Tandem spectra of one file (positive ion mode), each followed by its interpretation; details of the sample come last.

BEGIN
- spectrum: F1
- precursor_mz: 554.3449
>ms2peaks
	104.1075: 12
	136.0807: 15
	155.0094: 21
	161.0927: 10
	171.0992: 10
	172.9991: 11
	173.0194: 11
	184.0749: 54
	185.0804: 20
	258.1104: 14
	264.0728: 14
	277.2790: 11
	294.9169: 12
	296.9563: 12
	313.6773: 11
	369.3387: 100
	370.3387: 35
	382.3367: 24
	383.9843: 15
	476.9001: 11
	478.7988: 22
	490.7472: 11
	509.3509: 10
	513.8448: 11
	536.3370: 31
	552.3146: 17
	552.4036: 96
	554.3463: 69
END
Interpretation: Tentative composition C26H53NO9P+. RT = 6.7 min

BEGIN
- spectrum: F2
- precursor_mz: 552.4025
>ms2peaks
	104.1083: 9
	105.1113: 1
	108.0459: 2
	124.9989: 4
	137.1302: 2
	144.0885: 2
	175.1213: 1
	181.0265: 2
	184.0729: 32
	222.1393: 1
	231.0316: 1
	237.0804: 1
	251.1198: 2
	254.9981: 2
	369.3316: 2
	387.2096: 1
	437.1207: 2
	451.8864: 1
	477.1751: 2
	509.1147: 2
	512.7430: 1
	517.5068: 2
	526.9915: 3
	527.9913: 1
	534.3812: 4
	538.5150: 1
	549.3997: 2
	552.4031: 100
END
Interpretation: Tentatively the lipid LPC 20:0 (C28H58NO7P, [M+H]+). Confidence 0.58. RT = 6.6 min.
Peak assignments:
- 552.4031 C28H59NO7P+ (precursor)
- 184.0729 C5H15NO4P+
- 124.9989 C2H6O4P+

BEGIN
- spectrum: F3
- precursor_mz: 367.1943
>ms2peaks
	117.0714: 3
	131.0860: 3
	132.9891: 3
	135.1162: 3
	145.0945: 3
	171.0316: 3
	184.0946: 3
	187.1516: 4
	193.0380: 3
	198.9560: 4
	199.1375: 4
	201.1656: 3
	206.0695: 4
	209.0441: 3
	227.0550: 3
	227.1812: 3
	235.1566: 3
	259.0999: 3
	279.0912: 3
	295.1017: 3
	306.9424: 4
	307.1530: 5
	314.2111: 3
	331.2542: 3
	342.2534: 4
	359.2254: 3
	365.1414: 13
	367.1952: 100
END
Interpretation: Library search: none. Formula: undetermined. Fragments with one fitting formula: 135.1162 C10H15+, 131.0860 C10H11+. RT = 6.9 min

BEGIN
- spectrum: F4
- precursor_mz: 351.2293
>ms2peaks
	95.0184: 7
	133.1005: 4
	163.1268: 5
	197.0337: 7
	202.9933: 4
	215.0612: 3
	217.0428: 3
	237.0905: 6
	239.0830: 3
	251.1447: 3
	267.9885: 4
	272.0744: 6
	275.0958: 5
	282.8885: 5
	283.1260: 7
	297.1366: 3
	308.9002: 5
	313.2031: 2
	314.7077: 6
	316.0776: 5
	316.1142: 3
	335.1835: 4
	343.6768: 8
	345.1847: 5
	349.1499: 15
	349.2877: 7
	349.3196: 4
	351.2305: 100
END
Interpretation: Composition C22H32NaO2+; not identified further. Another ion of the same compound would help confirm this. RT = 6.9 min

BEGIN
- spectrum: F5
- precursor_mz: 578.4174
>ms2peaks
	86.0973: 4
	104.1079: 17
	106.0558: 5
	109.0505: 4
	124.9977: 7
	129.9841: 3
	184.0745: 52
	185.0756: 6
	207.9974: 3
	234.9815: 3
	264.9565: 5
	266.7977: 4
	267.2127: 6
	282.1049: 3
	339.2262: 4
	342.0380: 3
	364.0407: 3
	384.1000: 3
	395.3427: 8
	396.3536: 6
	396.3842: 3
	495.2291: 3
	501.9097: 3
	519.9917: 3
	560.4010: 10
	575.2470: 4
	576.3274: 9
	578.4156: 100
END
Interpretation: Composition C30H61NO7P+; not identified further. A better scan would help confirm this. RT = 6.7 min

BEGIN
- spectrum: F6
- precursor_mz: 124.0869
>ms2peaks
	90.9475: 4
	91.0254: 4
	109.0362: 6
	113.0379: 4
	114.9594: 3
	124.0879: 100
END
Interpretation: Tentative composition C6H10N3+. RT = 6.8 min

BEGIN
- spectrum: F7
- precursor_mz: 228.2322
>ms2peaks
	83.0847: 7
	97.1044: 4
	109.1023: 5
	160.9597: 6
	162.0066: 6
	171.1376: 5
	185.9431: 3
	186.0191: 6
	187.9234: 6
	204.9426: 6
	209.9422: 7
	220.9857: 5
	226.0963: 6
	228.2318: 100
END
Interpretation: Tentative composition C14H30NO+. RT = 6.9 min

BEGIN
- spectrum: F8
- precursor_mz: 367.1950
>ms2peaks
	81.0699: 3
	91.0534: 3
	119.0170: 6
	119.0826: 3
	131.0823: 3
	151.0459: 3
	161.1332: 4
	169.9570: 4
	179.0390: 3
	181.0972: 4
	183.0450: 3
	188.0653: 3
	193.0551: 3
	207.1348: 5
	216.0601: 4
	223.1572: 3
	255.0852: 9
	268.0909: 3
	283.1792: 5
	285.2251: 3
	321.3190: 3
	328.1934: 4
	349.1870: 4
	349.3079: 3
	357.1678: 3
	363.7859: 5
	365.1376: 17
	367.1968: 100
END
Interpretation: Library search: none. Formula: undetermined. Fragments with one fitting formula: 91.0534 C7H7+, 81.0699 C6H9+. Commonly read as 91.0534 (benzyl or tropylium), though other structures fit. RT = 6.8 min

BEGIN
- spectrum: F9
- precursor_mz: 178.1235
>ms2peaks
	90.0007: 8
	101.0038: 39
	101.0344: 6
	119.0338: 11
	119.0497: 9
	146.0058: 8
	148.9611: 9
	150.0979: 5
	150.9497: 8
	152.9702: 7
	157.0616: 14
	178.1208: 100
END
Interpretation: Tentative composition C11H16NO+. A better scan would help confirm this. RT = 6.7 min

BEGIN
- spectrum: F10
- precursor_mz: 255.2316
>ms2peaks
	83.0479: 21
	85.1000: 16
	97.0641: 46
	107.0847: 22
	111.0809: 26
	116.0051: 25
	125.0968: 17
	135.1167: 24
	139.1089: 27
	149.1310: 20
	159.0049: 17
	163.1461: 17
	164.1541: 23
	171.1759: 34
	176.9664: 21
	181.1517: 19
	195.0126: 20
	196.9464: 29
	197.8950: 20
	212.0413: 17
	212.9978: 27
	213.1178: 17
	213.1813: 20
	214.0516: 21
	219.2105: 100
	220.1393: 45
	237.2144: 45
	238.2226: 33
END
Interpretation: Composition C16H31O2+; not identified further. Much of the strong signal is not assigned to this ion. RT = 6.7 min

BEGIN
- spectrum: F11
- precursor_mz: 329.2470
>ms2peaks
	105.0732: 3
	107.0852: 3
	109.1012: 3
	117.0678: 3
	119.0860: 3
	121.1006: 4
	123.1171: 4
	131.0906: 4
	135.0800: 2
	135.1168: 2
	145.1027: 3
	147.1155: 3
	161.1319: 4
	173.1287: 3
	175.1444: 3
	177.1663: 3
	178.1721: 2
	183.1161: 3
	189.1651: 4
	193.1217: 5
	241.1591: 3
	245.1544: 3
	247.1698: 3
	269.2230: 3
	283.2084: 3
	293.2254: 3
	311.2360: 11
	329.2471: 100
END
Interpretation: Tentatively the lipid FA 22:6 (C22H32O2, [M+H]+). Confidence 0.60. RT = 6.8 min.
Peak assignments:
- 329.2471 C22H33O2+ (precursor)
- 311.2360 C22H31O+
- 293.2254 C22H29+
- 247.1698 C16H23O2+
- 241.1591 C17H21O+
- 193.1217 C12H17O2+
- 183.1161 C14H15+
- 161.1319 C12H17+
- 147.1155 C11H15+
- 135.1168 C10H15+
- 135.0800 C9H11O+
- 123.1171 C9H15+
- 121.1006 C9H13+
- 119.0860 C9H11+
- 109.1012 C8H13+
- 107.0852 C8H11+

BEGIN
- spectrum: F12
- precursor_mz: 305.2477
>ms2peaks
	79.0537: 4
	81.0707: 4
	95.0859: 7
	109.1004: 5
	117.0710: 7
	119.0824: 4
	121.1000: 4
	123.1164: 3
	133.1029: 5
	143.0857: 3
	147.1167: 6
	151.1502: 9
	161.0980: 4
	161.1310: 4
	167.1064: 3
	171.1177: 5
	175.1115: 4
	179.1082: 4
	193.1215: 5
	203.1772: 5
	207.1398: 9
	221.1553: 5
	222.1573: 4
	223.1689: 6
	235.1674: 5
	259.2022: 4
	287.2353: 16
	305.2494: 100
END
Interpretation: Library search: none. Formula: undetermined. Neutral losses: H2O to 287.2353. Fragments with one fitting formula: 147.1167 C11H15+, 123.1164 C9H15+, 121.1000 C9H13+, 109.1004 C8H13+, 95.0859 C7H11+, 79.0537 C6H7+. RT = 7.0 min

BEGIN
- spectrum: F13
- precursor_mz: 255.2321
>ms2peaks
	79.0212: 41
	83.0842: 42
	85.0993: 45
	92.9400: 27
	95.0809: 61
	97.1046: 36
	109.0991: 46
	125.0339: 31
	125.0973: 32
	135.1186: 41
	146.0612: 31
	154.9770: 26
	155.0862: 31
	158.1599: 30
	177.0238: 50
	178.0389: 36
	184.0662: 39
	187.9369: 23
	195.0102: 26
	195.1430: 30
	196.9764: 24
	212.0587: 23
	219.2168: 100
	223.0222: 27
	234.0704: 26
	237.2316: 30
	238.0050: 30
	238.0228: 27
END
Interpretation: Tentative composition C16H31O2+. Much of the strong signal is not assigned to this ion. RT = 6.7 min

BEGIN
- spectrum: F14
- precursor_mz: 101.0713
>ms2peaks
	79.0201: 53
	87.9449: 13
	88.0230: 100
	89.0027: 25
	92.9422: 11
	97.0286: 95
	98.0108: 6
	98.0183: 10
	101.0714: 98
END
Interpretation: Tentative composition C4H9N2O+. A better scan would help confirm this. Much of the strong signal is not assigned to this ion. RT = 6.6 min

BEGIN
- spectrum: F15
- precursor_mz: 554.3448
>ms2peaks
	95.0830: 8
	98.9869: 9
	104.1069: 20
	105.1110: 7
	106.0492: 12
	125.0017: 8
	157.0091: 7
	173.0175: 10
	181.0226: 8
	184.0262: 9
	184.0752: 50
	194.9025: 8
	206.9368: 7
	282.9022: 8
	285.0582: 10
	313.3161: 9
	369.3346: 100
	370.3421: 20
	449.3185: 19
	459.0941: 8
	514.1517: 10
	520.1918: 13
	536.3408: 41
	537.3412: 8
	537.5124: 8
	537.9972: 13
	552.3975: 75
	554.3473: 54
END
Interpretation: Tentative composition C26H53NO9P+. Confidence 0.61. RT = 6.8 min.
Peak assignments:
- 554.3473 C26H53NO9P+ (precursor)
- 369.3346 C23H45O3+
- 184.0752 C12H10NO+
- 106.0492 C3H8NO3+
- 104.1069 C5H14NO+

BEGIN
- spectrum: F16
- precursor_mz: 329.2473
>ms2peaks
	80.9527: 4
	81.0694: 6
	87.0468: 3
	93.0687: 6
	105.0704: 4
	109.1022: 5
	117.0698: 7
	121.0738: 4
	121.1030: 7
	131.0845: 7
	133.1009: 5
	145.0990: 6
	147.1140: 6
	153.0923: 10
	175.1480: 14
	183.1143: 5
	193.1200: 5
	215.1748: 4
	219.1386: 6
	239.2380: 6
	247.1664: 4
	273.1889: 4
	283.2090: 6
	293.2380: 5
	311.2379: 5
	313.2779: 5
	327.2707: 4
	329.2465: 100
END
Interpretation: Composition C22H33O2+; not identified further. A better scan would help confirm this. RT = 6.8 min

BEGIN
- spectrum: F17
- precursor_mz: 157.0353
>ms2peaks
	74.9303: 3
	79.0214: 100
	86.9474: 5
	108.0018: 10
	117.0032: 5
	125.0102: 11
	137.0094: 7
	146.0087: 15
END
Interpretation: Tentative composition C4H13O2S2+. The call may need more than this one scan. Confidence 0.71. RT = 6.6 min.
Peak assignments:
- 79.0214 C2H7OS+

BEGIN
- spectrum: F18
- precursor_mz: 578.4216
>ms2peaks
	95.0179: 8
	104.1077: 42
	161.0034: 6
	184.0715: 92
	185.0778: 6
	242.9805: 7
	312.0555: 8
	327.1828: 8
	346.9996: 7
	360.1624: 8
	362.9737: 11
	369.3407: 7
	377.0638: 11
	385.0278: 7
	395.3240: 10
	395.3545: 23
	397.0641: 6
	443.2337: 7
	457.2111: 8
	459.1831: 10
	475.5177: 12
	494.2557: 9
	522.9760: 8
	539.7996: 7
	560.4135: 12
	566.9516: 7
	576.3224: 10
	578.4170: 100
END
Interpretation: Tentatively the lipid LPC 22:1 (C30H60NO7P, [M+H]+). A better scan would help confirm this. Confidence 0.69. RT = 6.7 min.
Peak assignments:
- 578.4170 C30H61NO7P+ (precursor)
- 395.3545 C28H45N+•
- 184.0715 C5H15NO4P+
- 104.1077 C5H14NO+

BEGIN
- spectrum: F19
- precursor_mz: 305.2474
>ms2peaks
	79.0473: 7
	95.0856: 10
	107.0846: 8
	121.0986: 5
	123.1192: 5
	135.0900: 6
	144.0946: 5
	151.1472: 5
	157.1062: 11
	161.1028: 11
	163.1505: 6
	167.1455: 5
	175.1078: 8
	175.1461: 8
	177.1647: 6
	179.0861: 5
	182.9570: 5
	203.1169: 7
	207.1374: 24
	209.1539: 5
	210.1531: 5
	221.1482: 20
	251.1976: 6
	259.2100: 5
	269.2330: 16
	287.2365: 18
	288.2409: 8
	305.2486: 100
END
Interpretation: Composition C20H33O2+; not identified further. RT = 6.9 min

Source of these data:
Species: Mus musculus
Acquired on: Bruker impact HD (Q-TOF)
Time: embryonic day 15.5
Data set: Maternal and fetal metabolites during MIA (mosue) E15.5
